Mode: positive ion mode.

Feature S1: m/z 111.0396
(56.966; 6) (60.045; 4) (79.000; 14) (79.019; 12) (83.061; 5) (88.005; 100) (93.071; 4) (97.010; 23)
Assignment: No formula scored well. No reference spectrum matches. RT 0.1 min.

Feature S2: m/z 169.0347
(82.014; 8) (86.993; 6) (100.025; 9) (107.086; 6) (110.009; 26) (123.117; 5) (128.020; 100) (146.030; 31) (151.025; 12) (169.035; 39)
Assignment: Mass differences fit H2O to 151.025. No formula scored well. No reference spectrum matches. RT 0.6 min.

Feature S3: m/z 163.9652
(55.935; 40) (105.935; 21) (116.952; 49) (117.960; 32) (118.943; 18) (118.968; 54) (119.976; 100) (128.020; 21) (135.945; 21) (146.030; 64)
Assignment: Likely inorganic or metal-containing ion. RT 0.8 min.

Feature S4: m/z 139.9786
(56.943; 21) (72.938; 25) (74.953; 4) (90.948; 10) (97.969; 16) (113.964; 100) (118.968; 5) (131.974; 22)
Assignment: Likely inorganic or metal-containing ion. RT 1.3 min.

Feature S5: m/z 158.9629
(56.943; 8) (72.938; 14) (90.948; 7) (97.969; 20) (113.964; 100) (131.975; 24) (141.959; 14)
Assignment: Likely inorganic or metal-containing ion. RT 1.5 min.

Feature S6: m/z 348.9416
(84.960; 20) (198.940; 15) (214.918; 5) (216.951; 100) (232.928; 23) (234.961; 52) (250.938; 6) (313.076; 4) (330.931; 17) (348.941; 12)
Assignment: Likely inorganic or metal-containing ion. RT 2.7 min.

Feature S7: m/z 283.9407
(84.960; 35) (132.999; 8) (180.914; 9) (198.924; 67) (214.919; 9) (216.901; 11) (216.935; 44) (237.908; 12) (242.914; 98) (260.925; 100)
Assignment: Likely inorganic or metal-containing ion. RT 2.7 min.

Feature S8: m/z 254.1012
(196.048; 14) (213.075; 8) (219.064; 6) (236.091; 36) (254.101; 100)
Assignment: C8H17KN5O2+; most likely C8H17N5O2 as [M+K]+. No structure assigned. This ion alone may not settle the call. RT 2.9 min.
Peaks: 196.048: C6H11KN3O2+ loss of C2H6N2; 213.075: C6H14KN4O2+ loss of C2H3N; 236.091: C8H15KN5O+ loss of H2O; 254.101: C8H17KN5O2+ (precursor)

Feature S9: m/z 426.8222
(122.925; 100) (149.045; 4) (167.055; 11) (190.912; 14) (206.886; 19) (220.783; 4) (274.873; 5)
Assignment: Likely inorganic or metal-containing ion. RT 3.0 min.

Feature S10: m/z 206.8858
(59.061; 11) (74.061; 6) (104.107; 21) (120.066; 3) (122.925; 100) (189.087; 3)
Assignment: No formula scored well. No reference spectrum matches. RT 3.0 min.

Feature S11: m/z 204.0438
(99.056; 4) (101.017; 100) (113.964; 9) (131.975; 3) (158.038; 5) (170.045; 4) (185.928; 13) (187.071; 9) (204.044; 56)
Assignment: C6H10N3O3S+; most likely C6H9N3O3S as [M+H]+. No structure assigned. Likely class: Carboxylic acids and derivatives. RT 3.1 min.
Peaks: 101.017: C3H5N2S+ loss of C3H5NO3; 113.964: C3NO2S+ loss of C3H10N2O; 158.038: C5H8N3OS+ loss of CH2O2; 204.044: C6H10N3O3S+ (precursor)

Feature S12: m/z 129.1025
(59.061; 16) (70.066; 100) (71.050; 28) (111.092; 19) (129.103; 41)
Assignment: C6H13N2O+; most likely C6H12N2O as [M+H]+. No structure assigned. RT 3.2 min.
Peaks: 59.061: C2H7N2+ loss of C4H6O; 70.066: C4H8N+ loss of C2H5NO; 71.050: C4H7O+ loss of C2H6N2; 111.092: C6H11N2+ loss of H2O; 129.103: C6H13N2O+ (precursor)

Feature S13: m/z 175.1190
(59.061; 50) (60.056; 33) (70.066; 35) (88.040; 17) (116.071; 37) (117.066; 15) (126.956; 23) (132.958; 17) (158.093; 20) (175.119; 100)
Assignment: Tentatively Arginine, NC(N)=NCCCC(N)C(=O)O (C6H14N4O2, [M+H]+). Likely class: Carboxylic acids and derivatives. RT 3.3 min.
Peaks: 59.061: C2H7N2+ loss of C4H8N2O2; 70.066: C4H8N+ loss of C2H7N3O2; 88.040: C3H6NO2+ loss of C3H9N3; 116.071: C5H10NO2+ loss of CH5N3; 117.066: C4H9N2O2+ loss of C2H6N2; 158.093: C6H12N3O2+ loss of NH3; 175.119: C6H15N4O2+ (precursor)
Chance of each structure for C6H14N4O2 [M+H]+: 58% Arginine, NC(N)=NCCCC(N)C(=O)O; 42% other

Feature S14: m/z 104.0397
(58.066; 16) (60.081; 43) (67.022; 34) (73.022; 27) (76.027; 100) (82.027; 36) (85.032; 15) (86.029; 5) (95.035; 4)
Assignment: Fragments with one fitting formula: 58.066 C3H8N+. No formula scored well. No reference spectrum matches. RT 3.3 min.

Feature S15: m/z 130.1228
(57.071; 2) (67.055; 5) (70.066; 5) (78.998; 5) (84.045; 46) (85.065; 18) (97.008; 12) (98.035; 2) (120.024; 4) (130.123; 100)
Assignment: Ion formula probably C7H16NO+. RT 3.4 min.

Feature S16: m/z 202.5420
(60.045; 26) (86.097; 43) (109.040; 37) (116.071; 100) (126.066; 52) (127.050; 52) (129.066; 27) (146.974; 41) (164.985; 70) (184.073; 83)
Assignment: No formula scored well. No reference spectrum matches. RT 3.4 min.

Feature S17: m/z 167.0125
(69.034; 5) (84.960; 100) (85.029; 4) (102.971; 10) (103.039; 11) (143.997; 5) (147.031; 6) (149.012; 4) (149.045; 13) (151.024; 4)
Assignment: Likely inorganic or metal-containing ion. This scan alone may not settle the call. RT 3.5 min.

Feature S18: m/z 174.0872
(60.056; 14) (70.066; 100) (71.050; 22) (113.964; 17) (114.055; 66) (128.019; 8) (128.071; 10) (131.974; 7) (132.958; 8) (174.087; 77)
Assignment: C6H12N3O3+; most likely C6H11N3O3 as [M+H]+. No structure assigned. RT 3.5 min.
Peaks: 70.066: C4H8N+ loss of C2H4N2O3; 71.050: C4H7O+ loss of C2H5N3O2; 114.055: C5H8NO2+ loss of CH4N2O; 174.087: C6H12N3O3+ (precursor)
Chance of each structure for C6H11N3O3 [M+H]+: 18% 2-oxoarginine, N=C(N)NCCCC(=O)C(=O)O; 82% other

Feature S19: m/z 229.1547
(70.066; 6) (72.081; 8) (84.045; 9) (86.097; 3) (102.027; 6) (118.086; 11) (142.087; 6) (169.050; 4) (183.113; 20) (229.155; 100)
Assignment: C11H21N2O3+; most likely C11H20N2O3 as [M+H]+. No structure assigned. Likely class: Carboxylic acids and derivatives. RT 3.5 min.
Peaks: 70.066: C4H8N+ loss of C7H13NO3; 72.081: C4H10N+ loss of C7H11NO3; 84.045: C4H6NO+ loss of C7H15NO2; 86.097: C5H12N+ loss of C6H9NO3; 118.086: C5H12NO2+ loss of C6H9NO; 142.087: C7H12NO2+ loss of C4H9NO; 183.113: C9H15N2O2+ loss of C2H6O; 229.155: C11H21N2O3+ (precursor)

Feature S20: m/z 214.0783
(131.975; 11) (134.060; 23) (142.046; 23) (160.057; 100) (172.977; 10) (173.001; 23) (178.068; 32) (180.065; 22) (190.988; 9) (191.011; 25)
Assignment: No formula scored well. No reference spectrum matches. RT 3.6 min.

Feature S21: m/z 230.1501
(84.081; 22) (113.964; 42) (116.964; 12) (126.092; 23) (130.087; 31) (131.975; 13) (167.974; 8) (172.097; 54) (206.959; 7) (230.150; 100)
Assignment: C10H20N3O3+; most likely C10H19N3O3 as [M+H]+. No structure assigned. Likely class: Carboxylic acids and derivatives. RT 3.7 min.
Peaks: 84.081: C5H10N+ loss of C5H10N2O3; 126.092: C7H12NO+ loss of C3H8N2O2; 130.087: C6H12NO2+ loss of C4H8N2O; 172.097: C8H14NO3+ loss of C2H6N2; 230.150: C10H20N3O3+ (precursor)
Chance of each structure for C10H19N3O3 [M+H]+: 15% CC(=N)NCCCCC(NC(C)=O)C(=O)O (in silico); 85% other

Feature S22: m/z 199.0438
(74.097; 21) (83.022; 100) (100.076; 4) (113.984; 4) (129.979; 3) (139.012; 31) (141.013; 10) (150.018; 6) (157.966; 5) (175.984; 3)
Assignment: Tentatively Allantoic acid, NC(=O)NC(NC(N)=O)C(=O)O (C4H8N4O4, [M+Na]+). Likely class: Carboxylic acids and derivatives. RT 3.7 min.
Peaks: 139.012: C3H4N2NaO3+ loss of CH4N2O
Chance of each structure for C4H8N4O4 [M+Na]+: 68% Allantoic acid, NC(=O)NC(NC(N)=O)C(=O)O; 32% other

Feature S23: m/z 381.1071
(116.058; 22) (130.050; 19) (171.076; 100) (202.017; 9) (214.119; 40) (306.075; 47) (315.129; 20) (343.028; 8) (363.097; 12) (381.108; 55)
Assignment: Mass differences fit H2O to 363.097. Fragments with one fitting formula: 171.076 C7H11N2O3+, 130.050 C5H8NO3+. Formula candidates: C14H18N6O5P+, score 0.15. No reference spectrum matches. RT 4.0 min.

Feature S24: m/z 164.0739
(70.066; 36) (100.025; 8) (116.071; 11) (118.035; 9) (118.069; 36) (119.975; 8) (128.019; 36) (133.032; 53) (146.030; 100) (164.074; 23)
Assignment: Ion formula probably C6H14NO2S+. RT 4.0 min.

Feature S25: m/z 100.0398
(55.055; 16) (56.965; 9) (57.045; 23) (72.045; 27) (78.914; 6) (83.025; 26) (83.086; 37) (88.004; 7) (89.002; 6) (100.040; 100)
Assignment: Mass differences fit CO to 72.045. Fragments with one fitting formula: 72.045 C3H6NO+. No formula scored well. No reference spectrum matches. RT 4.1 min.

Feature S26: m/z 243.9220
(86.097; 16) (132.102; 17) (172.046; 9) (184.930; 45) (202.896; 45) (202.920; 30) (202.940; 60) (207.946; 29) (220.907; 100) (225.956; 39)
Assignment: Likely inorganic or metal-containing ion. RT 4.1 min.

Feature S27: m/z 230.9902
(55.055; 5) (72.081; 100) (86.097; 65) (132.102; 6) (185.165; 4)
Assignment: No formula scored well. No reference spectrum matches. RT 4.1 min.

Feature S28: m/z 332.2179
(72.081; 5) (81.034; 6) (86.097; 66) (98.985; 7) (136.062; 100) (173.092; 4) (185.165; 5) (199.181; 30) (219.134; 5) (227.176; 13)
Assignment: Ion formula probably C15H30N3O5+. RT 4.2 min.
Peaks: 72.081: C4H10N+; 81.034: C5H5O+; 86.097: C5H12N+; 185.165: C10H21N2O+ loss of C5H9NO4; 199.181: C11H23N2O+ loss of C4H7NO4; 219.134: C9H19N2O4+ loss of C6H11NO; 227.176: C12H23N2O2+ loss of C3H7NO3
Chance of each structure for C15H29N3O5 [M+H]+: 19% Marimastat, CNC(=O)C(NC(=O)C(CC(C)C)C(O)C(=O)NO)C(C)(C)C; 7% Ile-Leu-Ser, CCC(C)C(N)C(=O)NC(CC(C)C)C(=O)NC(CO)C(=O)O; 6% Ile-Ile-Ser, CCC(C)C(N)C(=O)NC(C(=O)NC(CO)C(=O)O)C(C)CC; 6% Leu-Ser-Leu, CC(C)CC(N)C(=O)NC(CO)C(=O)NC(CC(C)C)C(=O)O; 6% Leu-Leu-Ser, CC(C)CC(N)C(=O)NC(CC(C)C)C(=O)NC(CO)C(=O)O; 56% other

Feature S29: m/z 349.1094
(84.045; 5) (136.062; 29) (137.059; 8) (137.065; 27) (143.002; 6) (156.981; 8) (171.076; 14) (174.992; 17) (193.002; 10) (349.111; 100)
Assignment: Fragments with one fitting formula: 136.062 C5H6N5+, 84.045 C4H6NO+. Often a marker: 136.062 (protonated adenine), 84.045 (glutamate or glutamine fragment); isomers are possible. No formula scored well. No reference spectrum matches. RT 4.2 min.

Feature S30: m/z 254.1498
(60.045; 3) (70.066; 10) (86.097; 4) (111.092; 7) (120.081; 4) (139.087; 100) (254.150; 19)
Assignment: Ion formula probably C12H20N3O3+. RT 4.2 min.
Peaks: 70.066: C4H8N+ loss of C8H12N2O3; 111.092: C6H11N2+ loss of C6H9NO3; 120.081: C8H10N+ loss of C4H10N2O3; 139.087: C7H11N2O+ loss of C5H9NO2; 254.150: C12H20N3O3+ (precursor)

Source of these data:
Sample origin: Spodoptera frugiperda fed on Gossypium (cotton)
MS platform: Q Exactive
Preparation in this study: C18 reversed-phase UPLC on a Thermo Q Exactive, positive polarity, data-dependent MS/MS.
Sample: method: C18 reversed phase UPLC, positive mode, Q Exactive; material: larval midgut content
Data set: Massive Cotton pos gutcontent faeces
Accession: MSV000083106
